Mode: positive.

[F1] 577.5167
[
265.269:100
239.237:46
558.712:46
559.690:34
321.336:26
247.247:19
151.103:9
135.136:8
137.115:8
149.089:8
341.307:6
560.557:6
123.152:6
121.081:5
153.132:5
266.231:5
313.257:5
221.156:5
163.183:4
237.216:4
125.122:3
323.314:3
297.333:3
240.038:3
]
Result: Ion formula probably C37H69O4+. Observed at 4346 s.

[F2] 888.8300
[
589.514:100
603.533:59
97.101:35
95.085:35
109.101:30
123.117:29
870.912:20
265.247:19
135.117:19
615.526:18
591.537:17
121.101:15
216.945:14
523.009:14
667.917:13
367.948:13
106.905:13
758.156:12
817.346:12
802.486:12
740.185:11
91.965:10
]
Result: Ion formula probably C57H110NO5+. This scan alone may not settle the call. Observed at 4347 s.

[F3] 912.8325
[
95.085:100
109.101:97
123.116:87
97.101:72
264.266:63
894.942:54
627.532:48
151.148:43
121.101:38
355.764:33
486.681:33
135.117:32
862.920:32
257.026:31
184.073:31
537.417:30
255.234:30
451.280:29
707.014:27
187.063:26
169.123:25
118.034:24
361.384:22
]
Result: Fragments with one fitting formula: 151.148 C11H19+, 135.117 C10H15+, 123.116 C9H15+, 121.101 C9H13+, 109.101 C8H13+, 97.101 C7H13+, 95.085 C7H11+. Observed at 4349 s.

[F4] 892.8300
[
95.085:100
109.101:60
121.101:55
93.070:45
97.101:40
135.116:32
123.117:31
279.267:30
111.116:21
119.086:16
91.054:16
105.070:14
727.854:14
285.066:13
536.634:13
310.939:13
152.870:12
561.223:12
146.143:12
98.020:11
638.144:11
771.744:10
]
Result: Ion formula probably C56H110NO6+. Observed at 4354 s.
Annotated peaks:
91.054: C7H7+
93.070: C7H9+
95.085: C7H11+
97.101: C7H13+
105.070: C8H9+
109.101: C8H13+
111.116: C8H15+
121.101: C9H13+
123.117: C9H15+
135.116: C10H15+
279.267: C19H35O+
771.744: C48H99O6+

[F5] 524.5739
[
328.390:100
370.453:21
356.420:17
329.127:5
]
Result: The ion is C35H74NO+. This scan alone may not settle the call. Some main peaks are unassigned, so the spectrum may be mixed. Observed at 4358 s.

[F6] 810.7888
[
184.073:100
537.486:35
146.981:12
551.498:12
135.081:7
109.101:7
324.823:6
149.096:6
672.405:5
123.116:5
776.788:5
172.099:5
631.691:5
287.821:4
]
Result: Fragments with one fitting formula: 149.096 C10H13O+, 109.101 C8H13+. Observed at 4362 s.

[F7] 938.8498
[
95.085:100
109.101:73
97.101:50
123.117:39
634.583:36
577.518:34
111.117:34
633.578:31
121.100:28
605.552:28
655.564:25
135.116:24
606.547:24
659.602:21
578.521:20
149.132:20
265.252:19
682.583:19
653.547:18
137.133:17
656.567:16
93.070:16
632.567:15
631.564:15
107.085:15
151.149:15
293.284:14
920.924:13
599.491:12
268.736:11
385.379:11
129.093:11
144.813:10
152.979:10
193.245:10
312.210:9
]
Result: Ion formula probably C61H112NO5+. This scan alone may not settle the call. (p = 0.70). Observed at 4363 s.
Annotated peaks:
93.070: C7H9+
95.085: C7H11+
97.101: C7H13+
107.085: C8H11+
109.101: C8H13+
111.117: C8H15+
121.100: C9H13+
123.117: C9H15+
135.116: C10H15+
137.133: C10H17+
149.132: C11H17+
151.149: C11H19+
265.252: C18H33O+
293.284: C20H37O+
577.518: C37H69O4+
599.491: C38H65NO4+•
631.564: C41H75O4+
633.578: C41H77O4+
653.547: C43H73O4+
655.564: C43H75O4+

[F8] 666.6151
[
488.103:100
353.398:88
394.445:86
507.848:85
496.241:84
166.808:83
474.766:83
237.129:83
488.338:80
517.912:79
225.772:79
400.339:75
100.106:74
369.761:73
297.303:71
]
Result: Ion formula probably C45H80NO2+. Another ion of the same compound would help confirm this. Observed at 4366 s.

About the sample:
Species: Homo sapiens
Instrument: LTQ Orbitrap Velos
Study design: Primary human airway epithelial cells were infected with icMERS-CoV or mock-infected and collected over a time course (0 to 48 h) for lipidomics. The design allows comparison of infected versus mock cells at matched time points.
Material: primary human airway epithelial cells
Extract: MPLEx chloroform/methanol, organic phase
Time: 48 h
Method: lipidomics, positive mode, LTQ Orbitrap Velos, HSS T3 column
Treatment: mock infection
Title: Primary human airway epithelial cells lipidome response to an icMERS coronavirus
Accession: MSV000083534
